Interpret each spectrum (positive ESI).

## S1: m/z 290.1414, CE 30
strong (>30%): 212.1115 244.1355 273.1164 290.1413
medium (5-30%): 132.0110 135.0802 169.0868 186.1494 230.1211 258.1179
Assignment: Likely formula C13H23NO4S ([M+H]+, ion C13H24NO4S+). Estimated probability 0.85. Retention 642 s.
Peak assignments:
- 132.0110: C4H6NO2S+
- 135.0802: C9H11O+
- 169.0868: C9H13O3+
- 186.1494: C10H20NO2+
- 212.1115: C11H18NOS+
- 230.1211: C11H20NO2S+
- 273.1164: C13H21O4S+
- 290.1413: precursor

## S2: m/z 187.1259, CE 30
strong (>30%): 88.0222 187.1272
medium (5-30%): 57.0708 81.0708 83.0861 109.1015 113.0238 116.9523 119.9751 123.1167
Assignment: [M+H]+ of C9H18N2S; best candidate, uncertain: 3-cyclohexyl-1,1-dimethylthiourea, CN(C)C(=S)NC1CCCCC1. A better scan would help confirm this. Estimated probability 0.57. Retention 643 s.
Peak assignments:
- 57.0708: C4H9+
- 81.0708: C6H9+
- 83.0861: C6H11+
- 88.0222: C3H6NS+
- 109.1015: C8H13+
- 123.1167: C9H15+
- 187.1272: precursor
Chance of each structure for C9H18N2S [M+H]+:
- 3-cyclohexyl-1,1-dimethylthiourea, CN(C)C(=S)NC1CCCCC1 (0.57)
- none of these (0.43)

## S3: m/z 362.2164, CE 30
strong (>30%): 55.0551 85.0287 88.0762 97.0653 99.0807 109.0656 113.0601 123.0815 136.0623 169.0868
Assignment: Best ion formula, uncertain: C17H32NO7+. A better scan would help confirm this. Estimated probability 0.84. Retention 643 s.
Peak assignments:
- 55.0551: C4H7+
- 85.0287: C4H5O2+
- 88.0762: C4H10NO+
- 97.0653: C6H9O+
- 99.0807: C6H11O+
- 109.0656: C7H9O+
- 113.0601: C6H9O2+
- 123.0815: C8H11O+
- 169.0868: C9H13O3+
Chance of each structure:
- Monic acid A, CC(=CC(=O)O)CC1OCC(CC2OC2C(C)C(C)O)C(O)C1O as [M+NH4]+ (0.09)
- CC(C)(C)OC(=O)N1C(C2OC(C)(C)OC2C(O)CO)COC1(C)C as [M+H]+ (0.06)
- [6-oxo-6-(2-prop-2-enoyloxyethoxy)hexyl] 6-hydroxyhexanoate, C=CC(=O)OCCOC(=O)CCCCCOC(=O)CCCCCO as [M+NH4]+ (0.04)
- none of these (0.81)

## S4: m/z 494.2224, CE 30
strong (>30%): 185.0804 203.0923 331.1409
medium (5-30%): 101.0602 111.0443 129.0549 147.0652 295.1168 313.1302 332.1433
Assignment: Composition C21H36NO12+; not identified further. Estimated probability 0.99. Retention 643 s.
Peak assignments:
- 101.0602: C5H9O2+
- 111.0443: C6H7O2+
- 129.0549: C6H9O3+
- 147.0652: C6H11O4+
- 203.0923: C9H15O5+
- 313.1302: C15H21O7+
- 331.1409: C15H23O8+

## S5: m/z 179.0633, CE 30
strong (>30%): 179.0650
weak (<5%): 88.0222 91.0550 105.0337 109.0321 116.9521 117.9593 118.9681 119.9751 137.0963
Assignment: Small ions: 91.0550 C7H7+. Commonly read as 91.0550 (benzyl or tropylium), though other structures fit. Retention 643 s.

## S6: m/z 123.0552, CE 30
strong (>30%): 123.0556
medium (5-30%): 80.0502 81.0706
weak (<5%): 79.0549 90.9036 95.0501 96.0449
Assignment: Likely Nicotinamide, NC(=O)c1cccnc1 or a close isomer (C6H6N2O, [M+H]+). Likely class: Pyridines and derivatives. Estimated probability 0.73. Retention 643 s.
Peak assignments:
- 80.0502: C5H6N+
- 96.0449: C5H6NO+
- 123.0556: precursor
Chance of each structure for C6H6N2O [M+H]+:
- Nicotinamide, NC(=O)c1cccnc1 (0.44)
- Isonicotinamide, NC(=O)c1ccncc1 (0.05)
- none of these (0.51)

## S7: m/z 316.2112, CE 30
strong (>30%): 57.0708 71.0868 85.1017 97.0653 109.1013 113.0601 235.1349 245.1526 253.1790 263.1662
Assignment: Best ion formula, uncertain: C16H30NO5+. Estimated probability 0.87. Retention 644 s.
Peak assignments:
- 57.0708: C4H9+
- 71.0868: C5H11+
- 85.1017: C6H13+
- 97.0653: C6H9O+
- 109.1013: C8H13+
- 113.0601: C6H9O2+

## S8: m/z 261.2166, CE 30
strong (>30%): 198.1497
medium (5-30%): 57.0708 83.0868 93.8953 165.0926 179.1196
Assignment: Best ion formula, uncertain: C13H29N2O3+. Estimated probability 0.67. Retention 644 s.
Peak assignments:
- 57.0708: C4H9+
- 83.0868: C6H11+
- 198.1497: C11H20NO2+

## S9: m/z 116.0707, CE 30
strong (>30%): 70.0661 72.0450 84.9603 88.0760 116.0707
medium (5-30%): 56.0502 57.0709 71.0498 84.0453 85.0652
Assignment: Likely formula C5H9NO2 ([M+H]+, ion C5H10NO2+). Estimated probability 0.76. Retention 644 s.
Peak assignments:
- 56.0502: C3H6N+
- 57.0709: C4H9+
- 70.0661: C4H8N+
- 71.0498: C4H7O+
- 72.0450: C3H6NO+
- 84.0453: C4H6NO+
- 88.0760: C4H10NO+
- 116.0707: precursor

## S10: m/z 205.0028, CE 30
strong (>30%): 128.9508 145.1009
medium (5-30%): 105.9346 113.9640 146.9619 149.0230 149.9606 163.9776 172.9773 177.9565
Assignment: Reads as inorganic or metal-containing ion. Estimated probability 0.80. Retention 645 s.

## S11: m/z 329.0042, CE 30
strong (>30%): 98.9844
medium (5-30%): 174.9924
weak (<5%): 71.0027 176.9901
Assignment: Candidate ion formulas, none certain: C6H11N4O8P2+ 0.20. Retention 645 s.

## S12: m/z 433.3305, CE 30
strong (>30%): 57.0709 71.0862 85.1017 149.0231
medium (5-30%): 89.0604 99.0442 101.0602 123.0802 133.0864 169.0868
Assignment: Likely formula C27H44O4 ([M+H]+, ion C27H45O4+). Likely class: Benzene and substituted derivatives. Estimated probability 0.89. Retention 646 s.
Peak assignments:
- 57.0709: C4H9+
- 71.0862: C5H11+
- 85.1017: C6H13+
- 99.0442: C5H7O2+
- 101.0602: C5H9O2+
- 123.0802: C8H11O+
- 149.0231: C8H5O3+
- 169.0868: C9H13O3+
Chance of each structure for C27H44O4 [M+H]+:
- CC(C)CCCCCCCOC(=O)c1ccccc1C(=O)OCCCCCCC(C)C (0.14)
- 2-O-decyl 1-O-nonyl benzene-1,2-dicarboxylate, CCCCCCCCCCOC(=O)c1ccccc1C(=O)OCCCCCCCCC (0.09)
- none of these (0.77)

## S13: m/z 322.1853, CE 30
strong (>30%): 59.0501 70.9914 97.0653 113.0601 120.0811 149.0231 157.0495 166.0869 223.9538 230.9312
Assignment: Best ion formula, uncertain: C14H28NO7+. A better scan would help confirm this. Estimated probability 0.72. Retention 646 s.
Peak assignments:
- 59.0501: C3H7O+
- 97.0653: C6H9O+
- 113.0601: C6H9O2+
- 120.0811: C8H10N+
- 149.0231: C8H5O3+
- 157.0495: C7H9O4+
- 166.0869: C9H12NO2+

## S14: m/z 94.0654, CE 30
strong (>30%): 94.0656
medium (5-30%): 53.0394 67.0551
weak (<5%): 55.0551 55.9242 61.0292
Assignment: Best ion formula, uncertain: C6H8N+. Estimated probability 0.88. Retention 647 s.
Peak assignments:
- 53.0394: C4H5+
- 55.0551: C4H7+
- 67.0551: C5H7+
- 94.0656: precursor

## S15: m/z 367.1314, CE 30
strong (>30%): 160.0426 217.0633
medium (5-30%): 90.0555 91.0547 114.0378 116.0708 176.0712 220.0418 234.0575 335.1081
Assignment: Likely COC(=O)C(NC(=O)Cc1ccccc1)C1NC(C(=O)O)C(C)(C)S1 (C17H22N2O5S, [M+H]+). Likely class: Carboxylic acids and derivatives. Estimated probability 0.72. Retention 647 s.
Peak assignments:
- 90.0555: C3H8NO2+
- 91.0547: C7H7+ benzyl/tropylium
- 114.0378: C5H8NS+
- 116.0708: C5H10NO2+
- 160.0426: C6H10NO2S+
- 176.0712: C10H10NO2+
- 335.1081: C16H19N2O4S+
Chance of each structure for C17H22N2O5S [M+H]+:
- COC(=O)C(NC(=O)Cc1ccccc1)C1NC(C(=O)O)C(C)(C)S1 (0.72)
- none of these (0.28)

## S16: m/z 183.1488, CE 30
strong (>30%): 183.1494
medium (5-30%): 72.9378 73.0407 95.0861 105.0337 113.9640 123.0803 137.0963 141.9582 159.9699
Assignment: Best ion formula, uncertain: C10H19N2O+. Retention 647 s.

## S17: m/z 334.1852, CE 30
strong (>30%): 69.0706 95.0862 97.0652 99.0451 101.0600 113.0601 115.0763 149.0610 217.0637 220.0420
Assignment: Best ion formula, uncertain: C15H28NO7+. The call may need more than this one scan. Estimated probability 0.82. Retention 648 s.
Peak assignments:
- 69.0706: C5H9+
- 95.0862: C7H11+
- 97.0652: C6H9O+
- 99.0451: C5H7O2+
- 101.0600: C5H9O2+
- 113.0601: C6H9O2+
- 115.0763: C6H11O2+
- 149.0610: C9H9O2+

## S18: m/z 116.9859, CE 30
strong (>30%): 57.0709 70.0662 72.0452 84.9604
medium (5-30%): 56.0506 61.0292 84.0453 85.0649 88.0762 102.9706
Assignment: Losses from the precursor: CH4O to 84.9604. Retention 649 s.

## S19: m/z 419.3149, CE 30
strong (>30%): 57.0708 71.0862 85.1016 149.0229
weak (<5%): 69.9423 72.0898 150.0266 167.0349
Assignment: Small ions: 85.1016 C6H13+, 71.0862 C5H11+. Retention 649 s.

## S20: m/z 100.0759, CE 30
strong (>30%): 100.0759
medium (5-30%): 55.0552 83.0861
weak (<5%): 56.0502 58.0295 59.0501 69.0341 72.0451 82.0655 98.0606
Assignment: Best ion formula, uncertain: C5H10NO+. Estimated probability 0.85. Retention 651 s.
Peak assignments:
- 55.0552: C4H7+
- 56.0502: C3H6N+
- 58.0295: C2H4NO+
- 59.0501: C3H7O+
- 69.0341: C4H5O+
- 72.0451: C3H6NO+
- 82.0655: C5H8N+
- 100.0759: precursor

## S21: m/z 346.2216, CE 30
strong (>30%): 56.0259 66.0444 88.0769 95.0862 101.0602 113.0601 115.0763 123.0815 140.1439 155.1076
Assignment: Best ion formula, uncertain: C17H32NO6+. Estimated probability 0.51. Retention 651 s.
Peak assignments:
- 88.0769: C4H10NO+
- 95.0862: C7H11+
- 101.0602: C5H9O2+
- 113.0601: C6H9O2+
- 115.0763: C6H11O2+
- 123.0815: C8H11O+
- 140.1439: C9H18N+
- 155.1076: C9H15O2+

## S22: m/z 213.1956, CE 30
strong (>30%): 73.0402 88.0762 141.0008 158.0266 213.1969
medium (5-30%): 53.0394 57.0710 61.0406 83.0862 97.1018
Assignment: Likely formula C12H24N2O ([M+H]+, ion C12H25N2O+). Estimated probability 0.80. Retention 652 s.
Peak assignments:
- 53.0394: C4H5+
- 57.0710: C4H9+
- 73.0402: C2H5N2O+
- 83.0862: C6H11+
- 88.0762: C4H10NO+
- 97.1018: C7H13+
- 213.1969: precursor
Chance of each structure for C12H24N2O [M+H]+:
- CCCCCCCCC=CCNC(N)=O (in silico) (0.11)
- 5-nonyl-4,5-dihydro-1,3-oxazol-2-amine, CCCCCCCCCC1CN=C(N)O1 (0.03)
- none of these (0.86)

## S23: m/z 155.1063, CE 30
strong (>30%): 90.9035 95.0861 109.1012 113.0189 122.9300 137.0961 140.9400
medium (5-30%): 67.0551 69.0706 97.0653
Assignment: Likely formula C9H14O2 ([M+H]+, ion C9H15O2+). Estimated probability 0.88. Retention 652 s.
Peak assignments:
- 67.0551: C5H7+
- 69.0706: C5H9+
- 95.0861: C7H11+
- 97.0653: C6H9O+
- 109.1012: C8H13+
- 137.0961: C9H13O+

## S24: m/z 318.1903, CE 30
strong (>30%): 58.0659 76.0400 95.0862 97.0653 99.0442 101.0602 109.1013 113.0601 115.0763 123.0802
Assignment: Best ion formula, uncertain: C15H28NO6+. Estimated probability 0.60. Retention 654 s.
Peak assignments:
- 58.0659: C3H8N+
- 76.0400: C2H6NO2+
- 95.0862: C7H11+
- 97.0653: C6H9O+
- 99.0442: C5H7O2+
- 101.0602: C5H9O2+
- 109.1013: C8H13+
- 113.0601: C6H9O2+
- 115.0763: C6H11O2+
- 123.0802: C8H11O+

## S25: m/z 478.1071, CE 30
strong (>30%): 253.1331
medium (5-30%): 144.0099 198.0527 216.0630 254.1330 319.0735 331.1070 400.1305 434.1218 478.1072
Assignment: Composition C19H25N3NaO6S2+; not identified further. Retention 654 s.

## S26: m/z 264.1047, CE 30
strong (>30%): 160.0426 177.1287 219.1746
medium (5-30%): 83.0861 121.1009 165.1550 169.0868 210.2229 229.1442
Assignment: Small ions: 83.0861 C6H11+. Retention 656 s.

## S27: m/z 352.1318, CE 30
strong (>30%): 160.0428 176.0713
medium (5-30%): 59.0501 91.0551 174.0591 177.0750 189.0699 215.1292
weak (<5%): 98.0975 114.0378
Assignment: Likely Penicillin G, CC1(C)SC2C(NC(=O)Cc3ccccc3)C(=O)N2C1C(=O)O or a close isomer (C16H18N2O4S, [M+NH4]+). Likely class: Peptidomimetics. Estimated probability 0.84. Retention 656 s.
Peak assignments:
- 59.0501: C3H7O+
- 91.0551: C7H7+
- 98.0975: C6H12N+
- 114.0378: C5H8NS+
- 160.0428: C6H10NO2S+
- 174.0591: C7H12NO2S+
- 176.0713: C10H10NO2+
- 215.1292: C11H19O4+
Chance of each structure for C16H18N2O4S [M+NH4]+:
- Penicillin G, CC1(C)SC2C(NC(=O)Cc3ccccc3)C(=O)N2C1C(=O)O (0.84)
- none of these (0.16)

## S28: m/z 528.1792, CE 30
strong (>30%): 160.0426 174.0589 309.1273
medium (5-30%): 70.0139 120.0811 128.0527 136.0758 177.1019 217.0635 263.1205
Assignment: Likely formula C26H29N3O7S ([M+H]+, ion C26H30N3O7S+). Estimated probability 0.74. Retention 658 s.
Peak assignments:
- 120.0811: C8H10N+
- 128.0527: C6H10NS+
- 136.0758: C8H10NO+
- 160.0426: C6H10NO2S+
- 174.0589: C7H12NO2S+
- 177.1019: C10H13N2O+
- 309.1273: C15H21N2O3S+
Chance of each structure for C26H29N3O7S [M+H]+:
- CC1(C)SC(C(NC(=O)Cc2ccccc2)C(=O)O)N(C(=O)CNC(=O)Cc2ccccc2)C1C(=O)O (0.42)
- none of these (0.58)

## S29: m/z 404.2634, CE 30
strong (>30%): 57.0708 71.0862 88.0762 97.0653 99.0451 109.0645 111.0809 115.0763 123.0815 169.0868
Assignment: Best ion formula, uncertain: C20H38NO7+. Estimated probability 0.62. Retention 658 s.
Peak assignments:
- 57.0708: C4H9+
- 71.0862: C5H11+
- 97.0653: C6H9O+
- 99.0451: C5H7O2+
- 109.0645: C7H9O+
- 111.0809: C7H11O+
- 115.0763: C6H11O2+
- 123.0815: C8H11O+
- 169.0868: C9H13O3+

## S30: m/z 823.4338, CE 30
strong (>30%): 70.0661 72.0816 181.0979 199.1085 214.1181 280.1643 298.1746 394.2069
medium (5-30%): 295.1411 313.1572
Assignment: No confident match or formula. Retention 658 s.

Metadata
Source: Homo sapiens
Acquired on: Agilent 6545 QTOF
Sample metadata: material: breast cancer cells; genotype: control (empty vector); extract: 80% methanol; strain: MDA-MB-231; chromatography: Reversed phase; Agilent InfityLab Poroshell 120 SB-C18 (100 x 2.1mm, 2.7um)
Study: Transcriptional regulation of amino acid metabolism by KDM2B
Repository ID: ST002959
